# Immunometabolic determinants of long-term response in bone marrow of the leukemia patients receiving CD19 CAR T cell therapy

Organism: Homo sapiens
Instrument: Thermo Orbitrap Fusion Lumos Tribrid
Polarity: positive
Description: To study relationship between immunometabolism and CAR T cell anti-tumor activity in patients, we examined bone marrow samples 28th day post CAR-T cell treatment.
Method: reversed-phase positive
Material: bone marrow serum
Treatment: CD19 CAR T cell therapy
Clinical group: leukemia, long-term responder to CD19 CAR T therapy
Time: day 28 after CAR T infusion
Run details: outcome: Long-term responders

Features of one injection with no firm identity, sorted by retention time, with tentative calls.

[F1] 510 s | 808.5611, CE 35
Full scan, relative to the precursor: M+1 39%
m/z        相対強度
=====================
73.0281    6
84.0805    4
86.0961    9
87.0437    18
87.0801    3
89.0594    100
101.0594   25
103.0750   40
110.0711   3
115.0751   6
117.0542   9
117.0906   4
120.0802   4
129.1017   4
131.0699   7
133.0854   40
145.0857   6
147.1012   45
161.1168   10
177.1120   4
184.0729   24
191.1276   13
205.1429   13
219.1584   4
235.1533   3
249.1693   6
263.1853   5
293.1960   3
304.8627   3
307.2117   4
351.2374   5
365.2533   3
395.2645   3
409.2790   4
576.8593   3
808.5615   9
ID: Fragments with one fitting formula: 161.1168 C8H17O3+, 147.1012 C7H15O3+, 145.0857 C7H13O3+, 133.0854 C6H13O3+, 131.0699 C6H11O3+, 117.0542 C5H9O3+, 115.0751 C6H11O2+, 103.0750 C5H11O2+, 101.0594 C5H9O2+, 89.0594 C4H9O2+, 87.0437 C4H7O2+, 86.0961 C5H12N+, 73.0281 C3H5O2+. No formula scored well. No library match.

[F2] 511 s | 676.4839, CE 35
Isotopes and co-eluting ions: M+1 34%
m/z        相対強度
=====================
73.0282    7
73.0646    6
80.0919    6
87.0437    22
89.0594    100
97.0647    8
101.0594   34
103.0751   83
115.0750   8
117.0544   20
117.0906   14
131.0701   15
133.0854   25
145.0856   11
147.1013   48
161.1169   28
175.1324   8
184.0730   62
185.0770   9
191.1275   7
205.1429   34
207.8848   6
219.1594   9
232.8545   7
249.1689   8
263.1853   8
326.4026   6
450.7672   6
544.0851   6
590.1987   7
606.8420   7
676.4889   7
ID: Fragments with one fitting formula: 161.1169 C8H17O3+, 147.1013 C7H15O3+, 145.0856 C7H13O3+, 133.0854 C6H13O3+, 131.0701 C6H11O3+, 117.0906 C6H13O2+, 117.0544 C5H9O3+, 115.0750 C6H11O2+, 103.0751 C5H11O2+, 101.0594 C5H9O2+, 97.0647 C6H9O+, 89.0594 C4H9O2+, 87.0437 C4H7O2+, 73.0646 C4H9O+, 73.0282 C3H5O2+. No formula scored well. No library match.

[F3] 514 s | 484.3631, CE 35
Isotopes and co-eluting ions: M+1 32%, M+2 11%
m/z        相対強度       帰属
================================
59.0489    16         C3H7O+
81.0695    12         C6H9+
89.0593    18
95.0852    8          C7H11+
97.0645    6          C6H9O+
97.1009    7          C7H13+
104.1069   6
105.0697   7          C8H9+
107.0854   7          C8H11+
109.1011   9          C8H13+
119.0854   5          C9H11+
123.0800   8          C8H11O+
131.0852   5          C10H11+
133.0855   12
133.1006   7          C10H13+
143.0854   6          C11H11+
145.1009   11         C11H13+
147.1167   5          C11H15+
157.1007   22         C12H13+
159.1164   19         C12H15+
169.1009   5          C13H13+
171.1160   7          C13H15+
183.1170   6          C14H15+
197.1321   15         C15H17+
211.1476   15         C16H19+
213.1633   8          C16H21+
225.1120   5          C12H17O4+
225.1636   16         C17H21+
239.1794   8          C18H23+
251.1789   7          C19H23+
252.1866   14         C19H24+•
253.1953   10
287.2004   10
395.2937   100        C27H39O2+ loss of H11NO4
413.3044   49         C27H41O3+ loss of H9NO3
484.3593   6          C27H50NO6+ (precursor)
ID: Best ion formula, uncertain: C27H50NO6+. Likely class: Steroids and steroid derivatives. Confidence 0.56.
Possible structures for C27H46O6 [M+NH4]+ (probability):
CC(CCCC(C)C1CCC2C3C(O)CC4CC(O)C(O)CC4(C)C3CC(O)C12C)C(=O)O, p=15%
CC(CCCC(C)C1CCC2C3C(O)C(O)C4CC(O)CCC4(C)C3CC(O)C12C)C(=O)O, p=6%
CC(CCCC(C)C1C(O)CC2C3C(O)CC4CC(O)CCC4(C)C3CC(O)C21C)C(=O)O, p=3%
none of these, p=76%

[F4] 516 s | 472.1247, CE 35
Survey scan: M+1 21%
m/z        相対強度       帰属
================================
59.0490    2
89.0595    1
127.0351   7          C7H5F2+
154.0461   2
155.0301   2
185.1071   6
197.0518   2
224.0629   100        C10H8F2N3O+
225.0661   1
264.0940   5          C13H12F2N3O+
321.1196   1
339.1300   1
ID: Best ion formula, uncertain: C22H20F2N5O3S+. Another ion of the same compound would help confirm this. Confidence 0.78.

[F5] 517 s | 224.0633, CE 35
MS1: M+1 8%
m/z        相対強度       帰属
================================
51.9398    4
56.9420    14
70.0396    9
72.9368    10
74.9525    2
81.0697    2
82.0397    7          C3H4N3+
83.0476    6
83.8781    2
85.9451    4
90.9474    2
91.0539    3
95.0854    4
96.9373    14
97.9685    4
109.9689   7
113.9633   37
114.9478   20
120.0268   2
127.0350   100        C7H5F2+ loss of C3H3N3O
132.9584   6
137.9638   9
141.9582   10
154.0462   3
155.0299   3
155.9743   7
156.9822   4
159.9455   2
177.9557   3
197.0522   4
224.0624   16         C10H8F2N3O+ (precursor)
ID: Tentatively 1-(2,4-difluorophenyl)-2-(1,2,4-triazol-1-yl)ethanone, O=C(Cn1cncn1)c1ccc(F)cc1F or a related isomer (C10H7F2N3O, [M+H]+). Likely class: Organooxygen compounds. Confidence 0.51.
Possible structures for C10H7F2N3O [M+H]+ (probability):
1-(2,4-difluorophenyl)-2-(1,2,4-triazol-1-yl)ethanone, O=C(Cn1cncn1)c1ccc(F)cc1F, p=29%
1-(2,5-difluorophenyl)-2-(1,2,4-triazol-1-yl)ethanone, O=C(Cn1cncn1)c1cc(F)ccc1F, p=11%
1-(2,6-difluorophenyl)-2-(1,2,4-triazol-1-yl)ethanone, O=C(Cn1cncn1)c1c(F)cccc1F, p=3%
none of these, p=57%

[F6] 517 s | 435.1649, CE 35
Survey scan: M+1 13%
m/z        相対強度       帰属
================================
55.0540    88         C4H7+
59.0489    20         C3H7O+
73.0646    7          C4H9O+
81.0695    10         C6H9+
83.0852    100        C6H11+
85.0281    31         C4H5O2+
89.0594    32         C4H9O2+
95.0852    7          C7H11+
96.0883    6
97.0645    17         C6H9O+
107.0853   8          C8H11+
109.0642   9          C7H9O+
111.9625   6
121.0570   6
123.0801   13         C8H11O+
133.0859   14         C6H13O3+
135.0436   15         C8H7O2+
141.0179   12         C6H5O4+
175.1113   47         C12H15O+
184.9637   7
217.1216   29         C14H17O2+
230.9299   7
235.1306   7
247.0846   8
259.8680   6
329.0723   8
370.7306   8
403.1374   9          C21H23O8+ loss of CH4O
ID: Best ion formula, uncertain: C22H27O9+. Another ion of the same compound would help confirm this. Confidence 0.88.

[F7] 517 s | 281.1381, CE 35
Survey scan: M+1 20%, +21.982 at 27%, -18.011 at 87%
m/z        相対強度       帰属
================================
55.0540    100        C4H7+
57.0697    6          C4H9+
59.0489    3
73.0645    5          C4H9O+
79.0539    2
81.0696    1
83.0852    77         C6H11+
95.0488    1
95.0852    1
107.0489   1
109.0645   1
123.0800   1
125.0593   2
129.0906   14         C7H13O2+
135.0436   22         C8H7O2+
263.1272   1
281.1374   2          C15H21O5+ (precursor)
ID: Tentatively 3-(4-carboxy-4-methylpentoxy)-4-methylbenzoic acid, Cc1ccc(C(=O)O)cc1OCCCC(C)(C)C(=O)O or a related isomer (C15H20O5, [M+H]+). Likely class: Benzene and substituted derivatives. Confidence 0.52.
Possible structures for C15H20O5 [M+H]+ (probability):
3-(4-carboxy-4-methylpentoxy)-4-methylbenzoic acid, Cc1ccc(C(=O)O)cc1OCCCC(C)(C)C(=O)O, p=40%
none of these, p=60%

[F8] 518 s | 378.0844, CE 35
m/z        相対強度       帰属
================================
55.0540    41         C4H7+
62.9917    6
83.0852    54         C6H11+
93.0696    8          C7H9+
95.0852    8          C7H11+
97.0644    17         C6H9O+
99.0437    9          C5H7O2+
107.0850   7          C8H11+
113.0592   9          C6H9O2+
115.0752   9          C6H11O2+
115.1530   7
116.9841   12
123.0800   13         C8H11O+
125.0595   11         C7H9O2+
130.9999   16
135.0436   100        C8H7O2+
136.0470   6
137.0959   7          C9H13O+
140.9845   10
143.0000   12
154.9998   19
157.0154   43
161.9818   50         C2H5NNaO4S+
171.9776   9
182.9951   12
186.0179   27
203.0208   16
204.0287   17
209.0103   14         C5H6N4NaO2S+
221.0466   29
254.7203   8
337.0574   16         C11H14N4NaO5S+ loss of C2H3N
355.0687   17
356.0656   9
ID: Best ion formula, uncertain: C13H17N5NaO5S+. Another ion of the same compound would help confirm this. Confidence 0.56.
